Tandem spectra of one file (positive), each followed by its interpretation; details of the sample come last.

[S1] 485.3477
mz 485.347 abund 100.00 "C27H49O7+ precursor"
mz 171.014 abund 97.12
mz 239.113 abund 82.62 "C9H19O7+"
mz 469.351 abund 36.74
mz 137.008 abund 31.74 "C3H5O6+"
mz 153.003 abund 31.03 "C3H5O7+"
mz 407.302 abund 25.54 "C21H43O7+ (C6H6 lost)"
mz 467.338 abund 21.58 "C27H47O6+ (H2O lost)"
mz 323.238 abund 16.61
mz 483.364 abund 13.40
mz 155.018 abund 12.93 "C3H7O7+"
mz 468.344 abund 11.43 "C27H48O6+•"
mz 240.113 abund 10.20 "C16H16O2+•"
mz 470.357 abund 9.32
mz 324.245 abund 9.19
mz 172.013 abund 7.25
mz 325.256 abund 7.12
mz 221.104 abund 7.03
mz 267.270 abund 6.85
mz 95.084 abund 5.98 "C7H11+"
mz 154.005 abund 5.10
mz 83.086 abund 4.88 "C6H11+"
mz 156.020 abund 4.48
mz 81.069 abund 4.44 "C6H9+"
mz 93.071 abund 4.44 "C7H9+"
mz 77.005 abund 4.26
mz 119.000 abund 3.96
mz 408.304 abund 3.43
Interpretation: Best ion formula, uncertain: C27H49O7+. This scan alone may not settle the call. RT 461 s.

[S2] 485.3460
mz 239.113 abund 100.00 "C9H19O7+"
mz 485.348 abund 97.71 "C27H49O7+ precursor"
mz 171.014 abund 85.69
mz 469.354 abund 54.35
mz 467.338 abund 38.62 "C27H47O6+ (H2O lost)"
mz 153.003 abund 38.45 "C3H5O7+"
mz 407.307 abund 31.05
mz 137.008 abund 30.79 "C3H5O6+"
mz 483.336 abund 17.82
mz 470.356 abund 17.02
mz 155.019 abund 14.31 "C3H7O7+"
mz 323.241 abund 13.83 "C16H35O6+"
mz 325.257 abund 13.78
mz 468.340 abund 12.77
mz 221.103 abund 10.27
mz 109.100 abund 10.11 "C8H13+"
mz 137.133 abund 7.56 "C10H17+"
mz 172.015 abund 7.50
mz 81.070 abund 7.29 "C6H9+"
mz 240.113 abund 7.02
mz 83.087 abund 6.65
mz 324.236 abund 4.68
mz 265.250 abund 3.83
mz 138.009 abund 3.78
mz 401.257 abund 3.78
mz 111.117 abund 3.72
mz 408.309 abund 3.56
mz 267.272 abund 3.51
Interpretation: Best ion formula, uncertain: C27H49O7+. This scan alone may not settle the call. RT 455 s.

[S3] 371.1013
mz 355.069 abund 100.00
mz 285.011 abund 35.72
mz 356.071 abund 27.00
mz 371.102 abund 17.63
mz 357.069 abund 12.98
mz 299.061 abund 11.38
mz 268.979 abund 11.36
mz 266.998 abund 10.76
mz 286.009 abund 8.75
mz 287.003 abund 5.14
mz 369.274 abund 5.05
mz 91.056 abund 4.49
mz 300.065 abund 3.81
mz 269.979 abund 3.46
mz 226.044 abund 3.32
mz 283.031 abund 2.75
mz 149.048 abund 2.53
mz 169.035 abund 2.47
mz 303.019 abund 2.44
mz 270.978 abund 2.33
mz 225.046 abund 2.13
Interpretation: Likely siloxane background ion. RT 463 s.

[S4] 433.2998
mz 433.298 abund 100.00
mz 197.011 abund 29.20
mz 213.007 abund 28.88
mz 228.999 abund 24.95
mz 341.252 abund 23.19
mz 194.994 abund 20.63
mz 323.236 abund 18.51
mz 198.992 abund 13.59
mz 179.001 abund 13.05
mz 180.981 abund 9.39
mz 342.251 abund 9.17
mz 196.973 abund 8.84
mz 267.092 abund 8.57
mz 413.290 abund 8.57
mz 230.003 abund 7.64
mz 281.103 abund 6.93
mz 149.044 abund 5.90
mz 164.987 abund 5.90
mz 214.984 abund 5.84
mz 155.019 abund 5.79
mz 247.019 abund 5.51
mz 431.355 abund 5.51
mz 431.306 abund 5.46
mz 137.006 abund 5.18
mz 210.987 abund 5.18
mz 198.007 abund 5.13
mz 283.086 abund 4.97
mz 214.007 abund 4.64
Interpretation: No formula scored well. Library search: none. RT 459 s.

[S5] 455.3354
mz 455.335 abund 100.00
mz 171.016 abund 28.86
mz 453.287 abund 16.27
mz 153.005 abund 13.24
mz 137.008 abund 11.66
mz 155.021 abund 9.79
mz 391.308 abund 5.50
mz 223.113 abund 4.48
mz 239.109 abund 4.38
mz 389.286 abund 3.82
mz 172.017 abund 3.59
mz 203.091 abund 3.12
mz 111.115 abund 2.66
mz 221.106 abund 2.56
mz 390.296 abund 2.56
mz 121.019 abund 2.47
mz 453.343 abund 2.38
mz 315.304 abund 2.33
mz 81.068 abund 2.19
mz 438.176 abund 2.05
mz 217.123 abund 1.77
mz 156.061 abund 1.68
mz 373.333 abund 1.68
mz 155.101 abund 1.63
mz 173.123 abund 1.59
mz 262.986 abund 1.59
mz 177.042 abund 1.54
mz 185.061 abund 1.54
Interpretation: Best ion formula, uncertain: C24H48NaO6+. This ion alone may not settle the call. RT 464 s.

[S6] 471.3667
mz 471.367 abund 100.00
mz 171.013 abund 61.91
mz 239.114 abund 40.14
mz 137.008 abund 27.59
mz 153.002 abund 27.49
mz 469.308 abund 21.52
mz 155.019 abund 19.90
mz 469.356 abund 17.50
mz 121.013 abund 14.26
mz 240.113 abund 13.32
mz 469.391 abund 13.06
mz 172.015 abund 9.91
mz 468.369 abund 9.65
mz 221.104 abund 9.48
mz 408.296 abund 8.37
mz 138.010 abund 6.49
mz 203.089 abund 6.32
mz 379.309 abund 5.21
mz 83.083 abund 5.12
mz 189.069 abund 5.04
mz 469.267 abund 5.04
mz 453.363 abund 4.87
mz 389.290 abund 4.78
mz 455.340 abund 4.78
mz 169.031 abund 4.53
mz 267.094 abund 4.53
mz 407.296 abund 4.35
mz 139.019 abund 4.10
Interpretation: Best ion formula, uncertain: C27H51O6+. This scan alone may not settle the call. RT 457 s.

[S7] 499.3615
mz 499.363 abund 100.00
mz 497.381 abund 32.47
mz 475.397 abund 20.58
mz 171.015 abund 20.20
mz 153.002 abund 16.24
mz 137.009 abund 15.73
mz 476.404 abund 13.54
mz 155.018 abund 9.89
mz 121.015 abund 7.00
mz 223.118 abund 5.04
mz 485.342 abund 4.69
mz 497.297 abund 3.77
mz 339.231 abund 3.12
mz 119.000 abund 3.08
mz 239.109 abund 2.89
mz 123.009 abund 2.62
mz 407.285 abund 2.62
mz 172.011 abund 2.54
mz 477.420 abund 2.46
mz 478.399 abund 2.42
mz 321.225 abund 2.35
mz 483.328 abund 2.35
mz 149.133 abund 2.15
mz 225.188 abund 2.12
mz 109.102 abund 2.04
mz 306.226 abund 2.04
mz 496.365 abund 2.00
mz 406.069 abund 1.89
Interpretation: By mass alone: 149.133 C11H17+, 109.102 C8H13+. No formula scored well. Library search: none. RT 463 s.

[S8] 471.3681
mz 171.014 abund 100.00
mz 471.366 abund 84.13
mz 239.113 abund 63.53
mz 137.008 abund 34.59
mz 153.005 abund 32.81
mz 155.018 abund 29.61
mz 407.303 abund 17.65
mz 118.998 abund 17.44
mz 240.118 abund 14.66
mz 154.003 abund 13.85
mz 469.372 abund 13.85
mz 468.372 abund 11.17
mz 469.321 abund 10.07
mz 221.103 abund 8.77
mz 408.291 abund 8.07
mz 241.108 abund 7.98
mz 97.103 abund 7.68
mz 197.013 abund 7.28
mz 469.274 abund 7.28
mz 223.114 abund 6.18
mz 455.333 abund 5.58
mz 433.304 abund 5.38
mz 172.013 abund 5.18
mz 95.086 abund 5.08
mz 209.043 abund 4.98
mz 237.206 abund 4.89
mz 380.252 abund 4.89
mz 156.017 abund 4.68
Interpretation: Best ion formula, uncertain: C27H51O6+. This scan alone may not settle the call. Some main peaks are unassigned, so the spectrum may be mixed. RT 456 s.

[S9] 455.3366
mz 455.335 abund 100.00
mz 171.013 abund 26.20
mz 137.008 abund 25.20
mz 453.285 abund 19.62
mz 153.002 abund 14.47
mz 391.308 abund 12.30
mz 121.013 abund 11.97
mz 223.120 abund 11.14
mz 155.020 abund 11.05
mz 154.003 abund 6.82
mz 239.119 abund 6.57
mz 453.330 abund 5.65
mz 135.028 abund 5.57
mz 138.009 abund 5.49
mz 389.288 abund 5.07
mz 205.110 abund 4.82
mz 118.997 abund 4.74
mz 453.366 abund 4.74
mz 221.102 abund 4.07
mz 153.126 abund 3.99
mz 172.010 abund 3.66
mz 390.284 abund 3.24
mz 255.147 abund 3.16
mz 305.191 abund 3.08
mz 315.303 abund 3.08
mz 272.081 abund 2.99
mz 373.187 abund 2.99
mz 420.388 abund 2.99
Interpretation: No formula scored well. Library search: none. RT 462 s.

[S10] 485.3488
mz 171.014 abund 100.00
mz 485.349 abund 79.25 "C27H49O7+ precursor"
mz 239.113 abund 71.68 "C9H19O7+"
mz 153.004 abund 47.09 "C3H5O7+"
mz 137.008 abund 33.23 "C3H5O6+"
mz 469.351 abund 32.28
mz 323.242 abund 23.68 "C16H35O6+"
mz 467.335 abund 20.13 "C27H47O6+ (H2O lost)"
mz 407.306 abund 16.09
mz 155.019 abund 14.81 "C3H7O7+"
mz 172.013 abund 12.59
mz 240.117 abund 12.43
mz 470.351 abund 10.71
mz 95.086 abund 10.21 "C7H11+"
mz 468.342 abund 10.15 "C27H48O6+•"
mz 483.364 abund 9.38
mz 173.011 abund 8.76
mz 81.071 abund 7.82 "C6H9+"
mz 325.256 abund 7.10
mz 221.101 abund 6.27 "C9H17O6+"
mz 118.996 abund 5.49
mz 154.002 abund 5.16
mz 324.238 abund 4.60
mz 121.013 abund 4.49 "C3H5O5+"
mz 93.072 abund 4.33
mz 305.231 abund 3.94
mz 325.225 abund 3.94
mz 109.101 abund 3.88
Interpretation: Best ion formula, uncertain: C27H49O7+. This scan alone may not settle the call. RT 458 s.

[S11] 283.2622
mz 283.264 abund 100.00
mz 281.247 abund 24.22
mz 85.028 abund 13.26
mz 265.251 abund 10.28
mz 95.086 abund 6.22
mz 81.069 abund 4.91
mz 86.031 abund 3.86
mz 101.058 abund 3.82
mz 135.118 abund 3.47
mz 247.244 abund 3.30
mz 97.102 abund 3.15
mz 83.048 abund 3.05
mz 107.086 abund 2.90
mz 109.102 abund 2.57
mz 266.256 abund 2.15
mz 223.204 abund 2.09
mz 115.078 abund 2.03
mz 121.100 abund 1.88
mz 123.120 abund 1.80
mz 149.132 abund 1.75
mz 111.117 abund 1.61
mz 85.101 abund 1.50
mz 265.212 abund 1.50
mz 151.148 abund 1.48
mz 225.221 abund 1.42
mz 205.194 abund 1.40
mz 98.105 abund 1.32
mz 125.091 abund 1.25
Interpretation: Likely formula C18H34O2 ([M+H]+, ion C18H35O2+). RT 458 s.

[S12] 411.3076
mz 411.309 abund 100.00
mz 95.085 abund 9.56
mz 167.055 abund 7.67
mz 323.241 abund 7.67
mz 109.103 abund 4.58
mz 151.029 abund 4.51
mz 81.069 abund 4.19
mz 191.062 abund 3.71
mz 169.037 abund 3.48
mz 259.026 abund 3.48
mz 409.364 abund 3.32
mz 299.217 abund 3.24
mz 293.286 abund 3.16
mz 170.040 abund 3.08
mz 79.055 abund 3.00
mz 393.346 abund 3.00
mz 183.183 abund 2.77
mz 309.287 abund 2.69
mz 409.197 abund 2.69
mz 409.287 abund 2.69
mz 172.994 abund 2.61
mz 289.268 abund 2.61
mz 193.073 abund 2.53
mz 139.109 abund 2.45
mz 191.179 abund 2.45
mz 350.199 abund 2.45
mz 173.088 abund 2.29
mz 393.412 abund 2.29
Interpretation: Best ion formula, uncertain: C22H44NaO5+. This ion alone may not settle the call. RT 464 s.

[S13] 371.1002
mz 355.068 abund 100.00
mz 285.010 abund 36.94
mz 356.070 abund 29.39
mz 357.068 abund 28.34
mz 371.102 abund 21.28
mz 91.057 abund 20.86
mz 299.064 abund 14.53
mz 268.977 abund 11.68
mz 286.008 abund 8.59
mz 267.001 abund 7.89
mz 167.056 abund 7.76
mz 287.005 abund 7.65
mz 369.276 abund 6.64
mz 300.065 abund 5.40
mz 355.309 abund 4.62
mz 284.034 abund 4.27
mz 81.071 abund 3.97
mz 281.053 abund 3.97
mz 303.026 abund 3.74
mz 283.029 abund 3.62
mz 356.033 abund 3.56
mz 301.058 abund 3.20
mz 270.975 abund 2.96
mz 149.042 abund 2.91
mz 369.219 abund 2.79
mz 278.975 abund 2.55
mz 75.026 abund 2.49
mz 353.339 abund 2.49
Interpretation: Likely siloxane background ion. RT 462 s.

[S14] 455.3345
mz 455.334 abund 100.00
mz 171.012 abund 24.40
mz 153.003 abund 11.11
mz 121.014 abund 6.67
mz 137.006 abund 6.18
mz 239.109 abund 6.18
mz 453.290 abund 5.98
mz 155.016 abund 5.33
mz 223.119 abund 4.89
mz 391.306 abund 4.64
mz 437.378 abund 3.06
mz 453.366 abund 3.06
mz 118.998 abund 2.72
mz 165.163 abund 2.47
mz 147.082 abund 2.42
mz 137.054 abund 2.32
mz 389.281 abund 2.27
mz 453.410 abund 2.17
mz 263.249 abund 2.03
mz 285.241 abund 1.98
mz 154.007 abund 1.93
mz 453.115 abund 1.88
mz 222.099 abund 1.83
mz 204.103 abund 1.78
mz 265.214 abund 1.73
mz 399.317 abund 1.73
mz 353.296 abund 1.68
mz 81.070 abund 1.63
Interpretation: Best ion formula, uncertain: C24H48NaO6+. This ion alone may not settle the call. RT 463 s.

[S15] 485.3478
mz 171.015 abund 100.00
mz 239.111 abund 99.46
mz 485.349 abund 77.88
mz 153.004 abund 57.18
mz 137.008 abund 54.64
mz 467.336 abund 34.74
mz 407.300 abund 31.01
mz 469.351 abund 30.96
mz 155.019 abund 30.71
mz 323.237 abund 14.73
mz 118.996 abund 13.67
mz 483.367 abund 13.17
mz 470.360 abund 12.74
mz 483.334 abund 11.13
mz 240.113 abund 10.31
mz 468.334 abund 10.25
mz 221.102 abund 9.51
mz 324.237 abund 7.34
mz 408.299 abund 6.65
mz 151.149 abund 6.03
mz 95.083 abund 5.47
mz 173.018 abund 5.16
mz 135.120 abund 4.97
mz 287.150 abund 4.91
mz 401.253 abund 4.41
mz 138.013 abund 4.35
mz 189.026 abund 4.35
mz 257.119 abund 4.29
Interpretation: Best ion formula, uncertain: C27H49O7+. This scan alone may not settle the call. RT 459 s.

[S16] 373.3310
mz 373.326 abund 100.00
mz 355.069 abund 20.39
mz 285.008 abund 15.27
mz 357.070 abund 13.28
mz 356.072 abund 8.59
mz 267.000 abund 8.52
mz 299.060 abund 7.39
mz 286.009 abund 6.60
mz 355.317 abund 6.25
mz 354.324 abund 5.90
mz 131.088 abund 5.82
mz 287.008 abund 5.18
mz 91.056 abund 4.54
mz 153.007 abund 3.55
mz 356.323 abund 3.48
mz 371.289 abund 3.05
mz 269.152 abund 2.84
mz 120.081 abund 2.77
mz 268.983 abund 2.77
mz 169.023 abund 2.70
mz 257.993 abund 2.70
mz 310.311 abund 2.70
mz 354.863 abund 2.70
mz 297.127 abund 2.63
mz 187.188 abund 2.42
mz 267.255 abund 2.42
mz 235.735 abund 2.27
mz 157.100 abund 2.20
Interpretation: By mass alone: 157.100 C12H13+, 120.081 C8H10N+. No formula scored well. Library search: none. RT 457 s.

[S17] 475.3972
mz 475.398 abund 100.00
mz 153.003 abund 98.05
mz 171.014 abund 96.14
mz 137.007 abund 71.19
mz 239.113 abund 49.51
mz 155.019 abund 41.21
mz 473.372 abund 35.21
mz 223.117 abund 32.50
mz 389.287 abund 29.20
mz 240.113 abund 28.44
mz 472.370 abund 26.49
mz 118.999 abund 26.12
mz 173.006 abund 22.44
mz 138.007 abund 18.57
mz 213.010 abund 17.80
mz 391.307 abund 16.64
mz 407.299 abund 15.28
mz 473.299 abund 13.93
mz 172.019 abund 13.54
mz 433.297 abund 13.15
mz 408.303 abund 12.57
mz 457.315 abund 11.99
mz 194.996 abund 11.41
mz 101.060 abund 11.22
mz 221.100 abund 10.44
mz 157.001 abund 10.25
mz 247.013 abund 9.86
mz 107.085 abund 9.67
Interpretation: By mass alone: 107.085 C8H11+, 101.060 C5H9O2+. No formula scored well. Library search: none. RT 459 s.

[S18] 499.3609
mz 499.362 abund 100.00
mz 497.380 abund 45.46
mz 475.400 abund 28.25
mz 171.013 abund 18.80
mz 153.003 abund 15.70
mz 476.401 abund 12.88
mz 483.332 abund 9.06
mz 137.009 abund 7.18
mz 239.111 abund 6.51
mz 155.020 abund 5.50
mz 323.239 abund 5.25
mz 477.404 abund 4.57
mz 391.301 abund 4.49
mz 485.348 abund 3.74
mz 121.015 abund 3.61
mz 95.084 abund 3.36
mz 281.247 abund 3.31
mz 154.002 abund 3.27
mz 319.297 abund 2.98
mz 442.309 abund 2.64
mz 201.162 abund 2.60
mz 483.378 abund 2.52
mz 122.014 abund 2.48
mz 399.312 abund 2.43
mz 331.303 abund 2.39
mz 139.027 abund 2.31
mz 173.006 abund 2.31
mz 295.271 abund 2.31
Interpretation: Best ion formula, uncertain: C26H52NaO7+. This ion alone may not settle the call. RT 462 s.

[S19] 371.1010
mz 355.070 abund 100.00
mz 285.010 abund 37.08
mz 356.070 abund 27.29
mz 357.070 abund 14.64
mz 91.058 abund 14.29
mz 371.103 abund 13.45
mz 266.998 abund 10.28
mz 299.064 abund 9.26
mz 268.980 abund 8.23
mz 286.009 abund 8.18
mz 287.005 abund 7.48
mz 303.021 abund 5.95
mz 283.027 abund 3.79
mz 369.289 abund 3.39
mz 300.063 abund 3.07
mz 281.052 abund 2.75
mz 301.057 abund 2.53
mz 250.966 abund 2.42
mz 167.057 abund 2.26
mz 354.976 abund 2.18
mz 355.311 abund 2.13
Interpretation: Likely siloxane background ion. RT 464 s.

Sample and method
MS platform: maXis
Study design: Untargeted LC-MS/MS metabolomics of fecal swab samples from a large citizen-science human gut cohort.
Sample metadata: run type: blank
Title: AmericanGut3K dataset
